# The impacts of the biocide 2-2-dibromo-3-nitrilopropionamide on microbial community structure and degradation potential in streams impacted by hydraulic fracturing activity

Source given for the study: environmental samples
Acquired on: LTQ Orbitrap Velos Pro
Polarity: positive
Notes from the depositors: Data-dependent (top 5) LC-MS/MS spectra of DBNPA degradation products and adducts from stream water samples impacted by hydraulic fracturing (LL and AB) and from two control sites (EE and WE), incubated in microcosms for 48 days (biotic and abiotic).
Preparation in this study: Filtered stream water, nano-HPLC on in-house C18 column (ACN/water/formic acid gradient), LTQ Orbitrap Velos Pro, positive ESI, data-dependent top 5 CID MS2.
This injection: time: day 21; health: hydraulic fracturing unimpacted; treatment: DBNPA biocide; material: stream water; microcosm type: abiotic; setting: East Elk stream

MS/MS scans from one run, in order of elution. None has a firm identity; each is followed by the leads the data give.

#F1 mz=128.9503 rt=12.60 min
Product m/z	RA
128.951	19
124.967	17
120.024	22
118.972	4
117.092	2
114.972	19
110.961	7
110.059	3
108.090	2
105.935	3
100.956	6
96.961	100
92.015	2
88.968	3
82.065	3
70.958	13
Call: Likely inorganic or metal-containing ion. Estimated probability 0.80.

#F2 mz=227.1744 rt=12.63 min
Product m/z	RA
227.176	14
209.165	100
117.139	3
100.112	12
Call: C12H23N2O2+; most likely C12H22N2O2 as [M+H]+. No structure assigned. Estimated probability 0.80.
Fragment ions: 227.176: precursor | 209.165: C12H21N2O+ loss of H2O | 100.112: C6H14N+
Possible structures for C12H22N2O2 [M+H]+ (probability): 1,8-diazacyclotetradecane-2,7-dione, O=C1CCCCC(=O)NCCCCCCN1 (23%) | none of these (77%)

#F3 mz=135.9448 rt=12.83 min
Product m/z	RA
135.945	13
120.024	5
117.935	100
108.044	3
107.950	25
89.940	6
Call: Likely inorganic or metal-containing ion. Estimated probability 0.80.

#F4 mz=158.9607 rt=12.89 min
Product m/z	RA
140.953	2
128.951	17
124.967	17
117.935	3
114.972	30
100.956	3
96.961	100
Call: Likely inorganic or metal-containing ion. Estimated probability 0.80.

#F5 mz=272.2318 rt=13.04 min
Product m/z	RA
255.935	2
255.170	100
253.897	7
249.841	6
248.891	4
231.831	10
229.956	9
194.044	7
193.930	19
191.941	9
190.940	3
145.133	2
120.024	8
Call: Best ion formula, uncertain: C14H30N3O2+. The call may need more than this one scan. Some main peaks are unassigned, so the spectrum may be mixed.

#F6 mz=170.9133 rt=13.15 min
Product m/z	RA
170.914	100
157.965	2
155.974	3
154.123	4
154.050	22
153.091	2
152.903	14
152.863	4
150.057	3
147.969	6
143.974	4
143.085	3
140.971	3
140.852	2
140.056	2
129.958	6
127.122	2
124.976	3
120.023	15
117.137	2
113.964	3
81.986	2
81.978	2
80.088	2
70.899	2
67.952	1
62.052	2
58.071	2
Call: Likely inorganic or metal-containing ion. Estimated probability 0.80.

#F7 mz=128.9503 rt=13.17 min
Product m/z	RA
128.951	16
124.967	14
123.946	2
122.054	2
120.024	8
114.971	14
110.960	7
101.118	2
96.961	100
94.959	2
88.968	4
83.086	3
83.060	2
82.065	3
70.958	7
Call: Likely inorganic or metal-containing ion. Estimated probability 0.80.

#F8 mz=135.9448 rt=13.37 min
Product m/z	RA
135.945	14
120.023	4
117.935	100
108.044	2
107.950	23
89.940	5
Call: Likely inorganic or metal-containing ion. Estimated probability 0.80.

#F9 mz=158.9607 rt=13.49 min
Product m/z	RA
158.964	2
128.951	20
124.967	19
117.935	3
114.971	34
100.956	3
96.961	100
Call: Likely inorganic or metal-containing ion. Estimated probability 0.80.

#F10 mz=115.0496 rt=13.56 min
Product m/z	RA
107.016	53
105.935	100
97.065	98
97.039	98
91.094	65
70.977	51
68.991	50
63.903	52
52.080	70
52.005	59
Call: Ion formula C4H7N2O2+; adduct and structure open. A better scan would help confirm this. Some main peaks are unassigned, so the spectrum may be mixed.

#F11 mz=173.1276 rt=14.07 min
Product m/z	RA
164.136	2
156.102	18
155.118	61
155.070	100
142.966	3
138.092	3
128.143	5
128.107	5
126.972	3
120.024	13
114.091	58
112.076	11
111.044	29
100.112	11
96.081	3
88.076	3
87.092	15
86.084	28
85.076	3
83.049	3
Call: C8H17N2O2+; most likely C8H16N2O2 as [M+H]+. No structure assigned. Estimated probability 0.83.
Fragment ions: 156.102: C8H14NO2+ loss of NH3 | 155.118: C8H15N2O+ loss of H2O | 128.107: C7H14NO+ loss of CH3NO | 114.091: C6H12NO+ loss of C2H5NO | 112.076: C6H10NO+ loss of C2H7NO | 100.112: C6H14N+ loss of C2H3NO2 | 87.092: C4H11N2+ loss of C4H6O2

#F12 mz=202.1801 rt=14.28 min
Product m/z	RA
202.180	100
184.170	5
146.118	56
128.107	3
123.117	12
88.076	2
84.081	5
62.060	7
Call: Tentatively 4-Hydroxy-1-(2-hydroxyethyl)-2,2,6,6-tetramethylpiperidine, CC1(C)CC(O)CC(C)(C)N1CCO or a related isomer (C11H23NO2, [M+H]+). Estimated probability 0.58.
Fragment ions: 202.180: precursor | 184.170: C11H22NO+ loss of H2O | 146.118: C7H16NO2+ loss of C4H8 | 128.107: C7H14NO+ loss of C4H10O | 123.117: C9H15+ loss of C2H9NO2 | 84.081: C5H10N+ | 62.060: C2H8NO+
Possible structures for C11H23NO2 [M+H]+ (probability): 4-Hydroxy-1-(2-hydroxyethyl)-2,2,6,6-tetramethylpiperidine, CC1(C)CC(O)CC(C)(C)N1CCO (36%) | 1-(1-hydroxyethyl)-2,2,6,6-tetramethylpiperidin-4-ol, CC(O)N1C(C)(C)CC(O)CC1(C)C (6%) | 1-(2-hydroxyethyl)-2,2,5,5-tetramethylpiperidin-4-ol, CC1(C)CN(CCO)C(C)(C)CC1O (5%) | none of these (53%)

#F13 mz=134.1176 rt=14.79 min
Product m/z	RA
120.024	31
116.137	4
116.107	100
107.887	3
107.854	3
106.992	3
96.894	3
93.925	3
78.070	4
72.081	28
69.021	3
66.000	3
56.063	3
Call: Best ion formula, uncertain: C6H16NO2+. The call may need more than this one scan. Estimated probability 0.84.
Fragment ions: 116.107: C6H14NO+ loss of H2O | 72.081: C4H10N+ loss of C2H6O2

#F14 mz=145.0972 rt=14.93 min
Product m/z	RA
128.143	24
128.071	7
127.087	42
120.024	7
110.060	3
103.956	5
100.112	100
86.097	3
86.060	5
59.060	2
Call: Ion formula C6H13N2O2+; adduct and structure open. A better scan would help confirm this. Some main peaks are unassigned, so the spectrum may be mixed.

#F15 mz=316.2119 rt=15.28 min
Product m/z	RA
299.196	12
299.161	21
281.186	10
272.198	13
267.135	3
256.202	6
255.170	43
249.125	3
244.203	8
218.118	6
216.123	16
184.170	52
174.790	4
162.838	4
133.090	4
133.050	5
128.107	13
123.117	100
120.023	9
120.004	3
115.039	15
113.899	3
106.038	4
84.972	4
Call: Tentatively COC(=O)CCC(=O)OCCN1C(C)(C)CC(O)CC1(C)C or a related isomer (C16H29NO5, [M+H]+). Estimated probability 0.51.
Fragment ions: 218.118: C13H16NO2+ loss of C3H14O3 | 216.123: C10H18NO4+ | 184.170: C11H22NO+ | 133.050: C5H9O4+ | 128.107: C7H14NO+ | 123.117: C9H15+ | 115.039: C5H7O3+
Possible structures for C16H29NO5 [M+H]+ (probability): COC(=O)CCC(=O)OCCN1C(C)(C)CC(O)CC1(C)C (19%) | C=C(CC(=O)OC)OOCCN1C(C)(C)CC(O)CC1(C)C (3%) | none of these (78%)
